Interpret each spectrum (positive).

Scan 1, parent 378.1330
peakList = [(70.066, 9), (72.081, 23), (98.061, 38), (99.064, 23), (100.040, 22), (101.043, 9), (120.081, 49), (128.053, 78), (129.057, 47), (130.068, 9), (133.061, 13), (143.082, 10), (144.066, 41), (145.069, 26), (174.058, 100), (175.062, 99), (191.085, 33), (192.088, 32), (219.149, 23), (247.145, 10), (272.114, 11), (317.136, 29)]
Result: Best ion formula, uncertain: C14H24N3O7S+. It comes off at 420 s.

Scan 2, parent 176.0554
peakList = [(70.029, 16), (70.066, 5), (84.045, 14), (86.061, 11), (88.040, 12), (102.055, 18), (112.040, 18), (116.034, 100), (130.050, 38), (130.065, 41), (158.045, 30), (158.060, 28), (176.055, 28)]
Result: Precursor loses H2O to 158.045, CH2O2 to 130.050, C2H4O2 to 116.034, CH2O2 + H2O to 112.040. Assigned ions: 158.045 C6H8NO4+, 130.050 C5H8NO3+, 116.034 C4H6NO3+. Ion C6H10NO5+, likely [M+H]+ of C6H9NO5; structure open. Likely class: Carboxylic acids and derivatives. It comes off at 421 s.
Ranked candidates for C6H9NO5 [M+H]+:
  0.29 3-hydroxy-2-(2-oxopropanoylamino)propanoic acid, CC(=O)C(=O)NC(CO)C(=O)O
  0.29 2-(2-oxoethylamino)butanedioic acid, O=CCNC(CC(=O)O)C(=O)O
  0.42 other

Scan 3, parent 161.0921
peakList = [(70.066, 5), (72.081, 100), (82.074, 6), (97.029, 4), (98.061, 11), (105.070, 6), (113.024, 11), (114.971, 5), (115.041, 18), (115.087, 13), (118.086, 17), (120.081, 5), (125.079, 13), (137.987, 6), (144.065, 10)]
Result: Precursor loses HNCO to 118.086, CH2O2 to 115.087. [M+H]+ of C6H12N2O3; best candidate, uncertain: N-carbamoyl-valine, CC(C)C(NC(N)=O)C(=O)O. Likely class: Carboxylic acids and derivatives. This scan alone may not settle the call. It comes off at 422 s.
Ranked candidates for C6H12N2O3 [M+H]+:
  0.56 N-carbamoyl-valine, CC(C)C(NC(N)=O)C(=O)O
  0.44 other

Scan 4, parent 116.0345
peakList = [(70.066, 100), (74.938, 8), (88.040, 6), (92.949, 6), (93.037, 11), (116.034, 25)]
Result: Composition C4H6NO3+; not identified further. Possibly formed in the source. Much of the strong signal is not assigned to this ion. It comes off at 423 s.

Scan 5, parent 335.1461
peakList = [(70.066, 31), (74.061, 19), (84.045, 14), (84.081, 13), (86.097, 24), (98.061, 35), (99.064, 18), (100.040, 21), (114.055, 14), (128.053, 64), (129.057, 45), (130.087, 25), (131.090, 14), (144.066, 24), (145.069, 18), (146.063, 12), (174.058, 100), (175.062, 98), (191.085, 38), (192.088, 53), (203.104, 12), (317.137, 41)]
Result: Precursor loses H2O to 317.137, C5H8O4 to 203.104. Ion C13H24N3O5S+, likely [M+H]+ of C13H23N3O5S; structure open. Likely class: Carboxylic acids and derivatives. The selected precursor is its M+1 isotope peak. It comes off at 425 s.

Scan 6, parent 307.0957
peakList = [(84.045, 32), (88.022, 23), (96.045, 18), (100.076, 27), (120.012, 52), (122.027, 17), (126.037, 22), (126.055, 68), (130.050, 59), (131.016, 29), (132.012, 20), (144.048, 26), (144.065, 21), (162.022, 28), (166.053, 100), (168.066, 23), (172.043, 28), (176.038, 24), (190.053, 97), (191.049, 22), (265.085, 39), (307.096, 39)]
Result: Precursor loses C2H2O to 265.085. Ion C11H19N2O6S+, likely [M+H]+ of C11H18N2O6S; structure open. Likely class: Carboxylic acids and derivatives. It comes off at 427 s.

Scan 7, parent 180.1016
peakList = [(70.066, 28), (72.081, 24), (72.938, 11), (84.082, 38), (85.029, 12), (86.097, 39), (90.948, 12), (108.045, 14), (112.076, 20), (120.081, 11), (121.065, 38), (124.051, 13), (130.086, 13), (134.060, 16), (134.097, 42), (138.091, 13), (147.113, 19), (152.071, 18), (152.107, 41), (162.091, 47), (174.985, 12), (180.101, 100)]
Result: Precursor loses H2O to 162.091, CO to 152.107, C2H4 to 152.071, CH2O2 to 134.097. Ion C10H14NO2+, likely [M+H]+ of C10H13NO2; structure open. It comes off at 427 s.

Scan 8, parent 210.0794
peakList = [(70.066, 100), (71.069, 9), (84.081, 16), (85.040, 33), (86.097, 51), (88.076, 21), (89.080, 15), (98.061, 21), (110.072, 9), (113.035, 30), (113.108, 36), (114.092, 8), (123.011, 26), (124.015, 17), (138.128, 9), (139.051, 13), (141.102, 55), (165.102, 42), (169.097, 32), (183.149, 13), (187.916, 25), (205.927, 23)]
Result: Best ion formula, uncertain: C7H16NO4S+. This scan alone may not settle the call. Much of the strong signal is not assigned to this ion. It comes off at 428 s.

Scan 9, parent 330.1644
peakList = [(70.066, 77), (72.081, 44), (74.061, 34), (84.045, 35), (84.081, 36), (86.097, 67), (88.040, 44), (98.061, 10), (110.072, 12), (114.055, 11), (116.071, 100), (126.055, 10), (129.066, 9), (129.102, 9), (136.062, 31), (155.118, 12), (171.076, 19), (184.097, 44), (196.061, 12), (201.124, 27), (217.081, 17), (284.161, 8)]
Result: Precursor loses C5H7NO3 to 201.124. Best ion formula, uncertain: C14H24N3O6+. Another ion of the same compound would help confirm this. It comes off at 428 s.

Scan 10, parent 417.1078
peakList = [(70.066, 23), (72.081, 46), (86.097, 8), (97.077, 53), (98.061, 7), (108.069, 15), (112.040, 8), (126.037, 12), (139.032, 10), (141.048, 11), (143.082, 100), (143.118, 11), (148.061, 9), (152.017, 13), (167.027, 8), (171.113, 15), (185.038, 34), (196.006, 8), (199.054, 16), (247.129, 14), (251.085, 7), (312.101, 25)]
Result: [M+H]+ of C15H20N4O8S; a weak lead is O-Carbamoyl-deacetylcephalosporin C, NC(=O)OCC1=C(C(=O)O)N2C(=O)C(NC(=O)CCCC(N)C(=O)O)C2SC1 or something close to it. Likely class: Lactams. It comes off at 429 s.
Ranked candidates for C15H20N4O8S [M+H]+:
  0.42 O-Carbamoyl-deacetylcephalosporin C, NC(=O)OCC1=C(C(=O)O)N2C(=O)C(NC(=O)CCCC(N)C(=O)O)C2SC1
  0.58 other

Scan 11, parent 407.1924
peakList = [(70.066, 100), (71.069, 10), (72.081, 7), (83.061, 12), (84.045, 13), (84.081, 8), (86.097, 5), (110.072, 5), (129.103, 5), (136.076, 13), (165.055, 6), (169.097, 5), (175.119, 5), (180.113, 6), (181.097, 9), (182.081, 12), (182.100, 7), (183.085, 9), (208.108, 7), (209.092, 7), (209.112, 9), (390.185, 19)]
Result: Peaks explained: 136.076 C8H10NO+, 84.045 C4H6NO+, 70.066 C4H8N+. [M+H]+ of C19H26N4O6; a weak lead is Gln-Pro-Tyr, NC(=O)CCC(N)C(=O)N1CCCC1C(=O)NC(Cc1ccc(O)cc1)C(=O)O or something close to it. It comes off at 430 s.
Ranked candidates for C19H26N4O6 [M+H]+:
  0.20 Gln-Pro-Tyr, NC(=O)CCC(N)C(=O)N1CCCC1C(=O)NC(Cc1ccc(O)cc1)C(=O)O
  0.80 other

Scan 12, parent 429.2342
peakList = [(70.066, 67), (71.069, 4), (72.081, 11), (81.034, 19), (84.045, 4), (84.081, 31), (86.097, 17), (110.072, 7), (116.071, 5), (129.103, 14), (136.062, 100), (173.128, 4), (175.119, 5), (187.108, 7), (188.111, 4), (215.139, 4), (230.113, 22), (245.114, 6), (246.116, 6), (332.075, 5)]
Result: By mass alone: 136.062 C5H6N5+, 86.097 C5H12N+, 84.081 C5H10N+, 81.034 C5H5O+, 70.066 C4H8N+. It comes off at 432 s.

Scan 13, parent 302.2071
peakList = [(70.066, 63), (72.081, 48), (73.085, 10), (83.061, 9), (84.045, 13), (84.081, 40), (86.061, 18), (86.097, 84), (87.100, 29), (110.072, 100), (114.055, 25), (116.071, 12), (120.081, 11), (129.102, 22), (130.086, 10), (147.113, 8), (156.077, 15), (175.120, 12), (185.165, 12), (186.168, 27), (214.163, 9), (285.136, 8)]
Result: Ion C14H28N3O4+, likely [M+H]+ of C14H27N3O4; structure open. This scan alone may not settle the call. It comes off at 432 s.

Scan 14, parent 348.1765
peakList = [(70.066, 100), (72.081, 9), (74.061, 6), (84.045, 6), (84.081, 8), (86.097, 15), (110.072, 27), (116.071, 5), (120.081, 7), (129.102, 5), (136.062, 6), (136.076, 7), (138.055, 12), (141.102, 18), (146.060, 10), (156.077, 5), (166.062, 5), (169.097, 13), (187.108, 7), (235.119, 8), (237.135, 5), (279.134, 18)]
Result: [M+H]+ of C14H25N3O7; a weak lead is Thr-Asp-Ile, CCC(C)C(NC(=O)C(CC(=O)O)NC(=O)C(N)C(C)O)C(=O)O or something close to it. This scan alone may not settle the call. It comes off at 434 s.
Ranked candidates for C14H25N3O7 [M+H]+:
  0.24 Thr-Asp-Ile, CCC(C)C(NC(=O)C(CC(=O)O)NC(=O)C(N)C(C)O)C(=O)O
  0.08 Thr-Asp-Leu, CC(C)CC(NC(=O)C(CC(=O)O)NC(=O)C(N)C(C)O)C(=O)O
  0.68 other

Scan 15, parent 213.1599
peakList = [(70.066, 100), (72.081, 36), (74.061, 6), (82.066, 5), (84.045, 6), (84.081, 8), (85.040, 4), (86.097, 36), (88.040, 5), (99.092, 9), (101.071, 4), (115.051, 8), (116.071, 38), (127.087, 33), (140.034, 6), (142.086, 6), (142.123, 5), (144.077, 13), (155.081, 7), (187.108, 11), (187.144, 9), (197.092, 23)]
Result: Best ion formula, uncertain: C11H21N2O2+. Likely class: Carboxylic acids and derivatives. It comes off at 435 s.

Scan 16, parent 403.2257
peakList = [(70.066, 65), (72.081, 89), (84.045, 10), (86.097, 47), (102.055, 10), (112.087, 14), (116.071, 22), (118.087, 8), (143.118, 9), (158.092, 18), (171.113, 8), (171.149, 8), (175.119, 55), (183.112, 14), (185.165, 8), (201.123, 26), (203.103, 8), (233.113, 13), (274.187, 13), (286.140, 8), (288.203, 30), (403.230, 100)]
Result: By mass alone: 158.092 C6H12N3O2+, 116.071 C5H10NO2+, 86.097 C5H12N+, 72.081 C4H10N+, 70.066 C4H8N+. It comes off at 437 s.

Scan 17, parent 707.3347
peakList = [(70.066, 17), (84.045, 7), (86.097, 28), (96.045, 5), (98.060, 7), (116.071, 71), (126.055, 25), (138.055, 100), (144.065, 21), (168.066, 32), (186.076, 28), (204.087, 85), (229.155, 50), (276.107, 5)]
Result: Peaks explained: 204.087 C8H14NO5+, 138.055 C7H8NO2+, 116.071 C5H10NO2+. Best ion formula, uncertain: C30H51N4O15+. It comes off at 438 s.

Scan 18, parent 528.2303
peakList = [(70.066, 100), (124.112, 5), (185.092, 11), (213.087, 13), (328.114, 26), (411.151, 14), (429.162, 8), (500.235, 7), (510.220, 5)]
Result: Peaks explained: 328.114 C13H18N3O7+, 70.066 C4H8N+. Ion C22H34N5O10+, likely [M+H]+ of C22H33N5O10; structure open. It comes off at 439 s.

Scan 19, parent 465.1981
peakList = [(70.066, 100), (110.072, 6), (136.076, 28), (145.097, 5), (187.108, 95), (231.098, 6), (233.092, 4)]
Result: Best ion formula, uncertain: C21H29N4O8+. The call may need more than this one scan. It comes off at 439 s.

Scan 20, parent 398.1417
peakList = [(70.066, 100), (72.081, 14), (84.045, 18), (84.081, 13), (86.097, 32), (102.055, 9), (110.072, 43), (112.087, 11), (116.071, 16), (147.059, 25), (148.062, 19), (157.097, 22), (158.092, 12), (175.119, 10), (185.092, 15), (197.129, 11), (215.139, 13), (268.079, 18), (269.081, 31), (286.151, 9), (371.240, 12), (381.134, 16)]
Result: By mass alone: 157.097 C7H13N2O2+, 148.062 C6H6N5+, 110.072 C5H8N3+, 86.097 C5H12N+, 70.066 C4H8N+. It comes off at 440 s.

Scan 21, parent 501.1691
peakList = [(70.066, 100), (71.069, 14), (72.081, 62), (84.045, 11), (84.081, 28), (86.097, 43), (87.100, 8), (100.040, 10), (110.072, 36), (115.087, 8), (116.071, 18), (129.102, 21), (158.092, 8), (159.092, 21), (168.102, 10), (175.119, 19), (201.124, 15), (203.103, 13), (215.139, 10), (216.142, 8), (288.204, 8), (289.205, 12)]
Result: Best ion formula, uncertain: C19H30N2NaO12+. Another ion of the same compound would help confirm this. It comes off at 440 s.

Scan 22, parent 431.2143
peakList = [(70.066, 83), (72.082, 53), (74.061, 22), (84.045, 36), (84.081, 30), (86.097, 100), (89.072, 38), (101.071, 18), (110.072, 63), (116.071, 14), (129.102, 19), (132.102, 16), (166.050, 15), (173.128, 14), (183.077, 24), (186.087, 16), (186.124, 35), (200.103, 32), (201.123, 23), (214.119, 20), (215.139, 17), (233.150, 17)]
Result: By mass alone: 110.072 C5H8N3+, 89.072 C3H9N2O+, 86.097 C5H12N+, 84.045 C4H6NO+, 72.082 C4H10N+. It comes off at 442 s.

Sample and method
Source: Streptomyces clavuligerus
MS platform: Q Exactive
This injection: genotype: nocE overexpression; extract: methanol
Project: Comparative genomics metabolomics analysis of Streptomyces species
